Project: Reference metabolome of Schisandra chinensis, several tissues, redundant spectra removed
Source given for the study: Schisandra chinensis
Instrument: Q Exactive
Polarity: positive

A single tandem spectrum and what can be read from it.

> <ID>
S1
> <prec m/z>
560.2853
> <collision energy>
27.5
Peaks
peak 560.2848 10 [C30H42NO9+ precursor];
peak 489.1874 4;
peak 469.2261 14 [C30H31NO4+•];
peak 465.2267 4 [C28H33O6+ (C2H9NO3 lost)];
peak 451.2120 42 [C27H31O6+ (C3H11NO3 lost)];
peak 447.2146 6;
peak 433.2000 7;
peak 421.2379 6 [C27H33O4+ (C3H9NO5 lost)];
peak 405.2061 24;
peak 375.1803 16 [C21H27O6+ (C9H15NO3 lost)];
peak 315.1594 10 [C19H23O4+];
peak 187.1117 6 [C13H15O+];
peak 173.0963 9 [C12H13O+];
peak 163.0756 4 [C10H11O2+];
peak 155.0862 7 [C12H11+];
peak 137.0597 100 [C8H9O2+];
peak 109.0651 25 [C7H9O+];
peak 105.0704 5 [C8H9+];
peak 91.0549 6 [C7H7+];
peak 81.0706 65 [C6H9+];
peak 79.0549 12 [C6H7+];
peak 69.0343 8 [C4H5O+]
-> Ion formula probably C30H42NO9+.
